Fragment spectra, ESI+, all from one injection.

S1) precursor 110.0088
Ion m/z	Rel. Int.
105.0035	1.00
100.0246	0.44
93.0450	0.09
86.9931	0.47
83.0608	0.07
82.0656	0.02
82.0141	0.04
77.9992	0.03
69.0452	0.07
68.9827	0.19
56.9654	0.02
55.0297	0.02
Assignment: Likely magnesium adduct ion: MgC3H4NO2+. Estimated probability 0.96. RT 1.8 min.

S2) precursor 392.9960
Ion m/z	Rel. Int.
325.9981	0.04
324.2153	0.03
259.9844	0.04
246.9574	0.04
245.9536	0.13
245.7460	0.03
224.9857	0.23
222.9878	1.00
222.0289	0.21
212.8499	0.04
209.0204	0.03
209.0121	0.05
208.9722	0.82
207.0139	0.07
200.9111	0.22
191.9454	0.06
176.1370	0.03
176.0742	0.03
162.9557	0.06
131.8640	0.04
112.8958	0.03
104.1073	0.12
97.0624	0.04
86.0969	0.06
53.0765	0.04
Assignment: Reads as inorganic or metal-containing ion. Estimated probability 0.80. RT 1.9 min.

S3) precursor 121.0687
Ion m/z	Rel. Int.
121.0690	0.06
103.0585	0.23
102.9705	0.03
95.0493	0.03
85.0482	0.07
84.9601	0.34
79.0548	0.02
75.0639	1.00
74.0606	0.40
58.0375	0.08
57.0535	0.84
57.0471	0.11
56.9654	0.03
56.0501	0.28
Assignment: Composition C4H10NO3+; not identified further. The selected precursor is its M+1 isotope peak. RT 1.9 min.

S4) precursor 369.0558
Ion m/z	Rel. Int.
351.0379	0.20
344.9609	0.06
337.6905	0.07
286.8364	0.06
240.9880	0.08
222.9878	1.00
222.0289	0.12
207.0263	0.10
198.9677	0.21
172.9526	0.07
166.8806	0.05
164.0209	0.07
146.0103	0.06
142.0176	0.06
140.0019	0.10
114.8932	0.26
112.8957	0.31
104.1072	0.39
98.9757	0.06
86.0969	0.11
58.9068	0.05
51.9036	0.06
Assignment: Reads as inorganic or metal-containing ion. Estimated probability 0.80. RT 1.9 min.

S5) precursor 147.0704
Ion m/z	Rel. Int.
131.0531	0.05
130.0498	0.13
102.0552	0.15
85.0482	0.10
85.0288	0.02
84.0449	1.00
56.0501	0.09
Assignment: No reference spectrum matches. No formula scored well. Fragments with one fitting formula: 56.0501 C3H6N+. RT 1.9 min.

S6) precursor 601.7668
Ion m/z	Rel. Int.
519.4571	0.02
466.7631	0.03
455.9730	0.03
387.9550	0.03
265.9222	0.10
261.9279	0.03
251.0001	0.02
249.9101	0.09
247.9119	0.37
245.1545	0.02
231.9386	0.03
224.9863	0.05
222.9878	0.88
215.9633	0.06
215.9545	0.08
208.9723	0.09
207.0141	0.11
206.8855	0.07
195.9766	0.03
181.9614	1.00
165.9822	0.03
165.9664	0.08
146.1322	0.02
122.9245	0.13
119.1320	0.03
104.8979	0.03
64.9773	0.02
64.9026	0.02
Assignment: Reads as inorganic or metal-containing ion. Estimated probability 0.80. RT 1.8 min.

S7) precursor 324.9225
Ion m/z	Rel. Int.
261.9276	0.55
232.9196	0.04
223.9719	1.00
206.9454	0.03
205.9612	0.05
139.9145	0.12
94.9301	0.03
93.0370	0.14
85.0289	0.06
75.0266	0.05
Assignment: Reads as inorganic or metal-containing ion. Estimated probability 0.80. RT 1.9 min.

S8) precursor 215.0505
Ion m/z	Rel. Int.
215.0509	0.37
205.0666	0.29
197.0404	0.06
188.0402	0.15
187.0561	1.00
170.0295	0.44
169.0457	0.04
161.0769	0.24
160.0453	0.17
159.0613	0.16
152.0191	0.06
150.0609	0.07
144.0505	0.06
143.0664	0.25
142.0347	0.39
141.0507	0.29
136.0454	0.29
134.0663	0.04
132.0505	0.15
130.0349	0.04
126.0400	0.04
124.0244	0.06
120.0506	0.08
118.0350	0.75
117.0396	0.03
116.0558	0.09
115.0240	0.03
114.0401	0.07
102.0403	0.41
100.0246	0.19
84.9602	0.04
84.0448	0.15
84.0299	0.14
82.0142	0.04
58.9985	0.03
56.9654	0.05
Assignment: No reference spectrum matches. No formula scored well. Precursor loses HCN to 188.0402, CO to 187.0561, CH3NO to 170.0295, C2H2O3 to 141.0507. Fragments with one fitting formula: 84.0448 C4H6NO+. RT 1.9 min.

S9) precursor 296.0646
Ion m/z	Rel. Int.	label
296.0655	0.11	precursor
236.9921	0.27	C5H11KO6P+ loss of C3H9N
222.0285	0.02
104.1073	1.00	C5H14NO+ loss of C3H6KO5P
86.0969	0.30	C5H12N+
71.0735	0.09
60.0814	0.08	C3H10N+
Assignment: Tentatively Glycero-3-phosphocholine, C[N+](C)(C)CCOP(=O)([O-])OCC(O)CO (C8H20NO6P, [M+K]+). Estimated probability 0.63. RT 1.9 min.
Chance of each structure for C8H20NO6P [M+K]+: Glycero-3-phosphocholine, C[N+](C)(C)CCOP(=O)([O-])OCC(O)CO, p=0.63; not listed, p=0.37

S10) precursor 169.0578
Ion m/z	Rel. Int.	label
169.0579	0.09	precursor
152.0316	0.21	C5H7NNaO3+ loss of NH3
151.0477	0.48	C5H8N2NaO2+ loss of H2O
151.0241	0.04
146.0296	0.20
141.0544	0.03
136.0453	0.03
134.0600	0.02
128.0193	1.00
124.0368	0.02
123.0138	0.04
118.0350	0.19
110.0089	0.08
105.0035	0.36
100.0247	0.46
96.9280	0.02
86.9931	0.33
86.9644	0.02
86.9561	0.03
82.0143	0.12
81.0703	0.03
68.9827	0.21
67.0547	0.03
Assignment: [M+Na]+ of C5H10N2O3; a weak lead is Glutamine, NC(=O)CCC(N)C(=O)O or something close to it. Estimated probability 0.60. RT 1.9 min.
Chance of each structure for C5H10N2O3 [M+Na]+: Glutamine, NC(=O)CCC(N)C(=O)O, p=0.29; Isoglutamine, NC(=O)C(N)CCC(=O)O, p=0.04; not listed, p=0.67

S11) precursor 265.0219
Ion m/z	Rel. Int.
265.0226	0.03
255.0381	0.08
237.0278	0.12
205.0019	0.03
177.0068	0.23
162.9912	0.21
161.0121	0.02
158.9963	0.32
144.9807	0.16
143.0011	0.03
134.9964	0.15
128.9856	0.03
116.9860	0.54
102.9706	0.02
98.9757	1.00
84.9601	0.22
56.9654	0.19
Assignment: Likely calcium adduct ion: CaC7H13O8+. Estimated probability 0.92. RT 1.9 min.

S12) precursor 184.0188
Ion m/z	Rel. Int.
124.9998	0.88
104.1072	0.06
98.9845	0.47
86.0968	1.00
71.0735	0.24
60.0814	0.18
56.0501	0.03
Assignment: Composition C6H11KNOS+; not identified further. This ion alone may not settle the call. Much of the strong signal is not assigned to this ion. RT 1.9 min.

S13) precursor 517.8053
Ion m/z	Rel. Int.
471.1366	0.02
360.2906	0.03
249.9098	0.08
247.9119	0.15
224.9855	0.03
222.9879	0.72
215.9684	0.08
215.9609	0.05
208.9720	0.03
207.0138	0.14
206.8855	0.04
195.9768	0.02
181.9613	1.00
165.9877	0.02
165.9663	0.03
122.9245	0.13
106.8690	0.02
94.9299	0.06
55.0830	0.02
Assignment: Reads as inorganic or metal-containing ion. Estimated probability 0.80. RT 1.8 min.

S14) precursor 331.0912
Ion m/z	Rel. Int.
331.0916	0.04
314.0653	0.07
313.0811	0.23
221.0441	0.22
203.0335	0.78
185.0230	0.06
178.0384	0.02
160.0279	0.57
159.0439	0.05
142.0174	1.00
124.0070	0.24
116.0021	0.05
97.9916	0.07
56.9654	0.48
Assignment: Likely calcium adduct ion: CaC10H19N4O6+. Estimated probability 0.59. RT 1.9 min.

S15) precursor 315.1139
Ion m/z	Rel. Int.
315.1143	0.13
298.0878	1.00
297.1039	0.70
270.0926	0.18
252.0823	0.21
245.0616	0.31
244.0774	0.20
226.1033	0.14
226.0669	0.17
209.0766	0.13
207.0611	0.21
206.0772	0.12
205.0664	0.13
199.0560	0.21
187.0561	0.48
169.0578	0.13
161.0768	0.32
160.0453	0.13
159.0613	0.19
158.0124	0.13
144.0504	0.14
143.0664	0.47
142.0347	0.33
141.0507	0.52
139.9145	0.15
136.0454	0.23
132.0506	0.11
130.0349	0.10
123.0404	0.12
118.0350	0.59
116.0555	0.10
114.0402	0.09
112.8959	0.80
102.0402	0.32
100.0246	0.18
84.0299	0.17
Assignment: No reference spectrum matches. No formula scored well. Precursor loses H2O to 297.1039, C6H10O4 to 169.0578. RT 1.9 min.

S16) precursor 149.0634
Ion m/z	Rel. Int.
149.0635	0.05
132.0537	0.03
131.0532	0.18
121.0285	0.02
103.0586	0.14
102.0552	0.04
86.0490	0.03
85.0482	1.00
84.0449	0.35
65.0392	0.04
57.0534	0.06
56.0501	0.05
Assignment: Composition C5H10NO4+; not identified further. The selected precursor is its M+1 isotope peak. RT 1.9 min.

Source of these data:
Organism: Arabidopsis thaliana
MS platform: Q Exactive
Study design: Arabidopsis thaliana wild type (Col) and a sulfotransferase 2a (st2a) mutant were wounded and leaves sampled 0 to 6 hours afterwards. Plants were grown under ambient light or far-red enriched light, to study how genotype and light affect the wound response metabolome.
Time: 1 h after wounding
Material: leaves
Method: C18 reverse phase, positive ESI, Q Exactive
Setting: ambient light
Genotype: wild type (Col)
Extract: methanol-water (1:1)
Treatment: wounding
Title: Athaliana WT mutant 0-6h positive mode
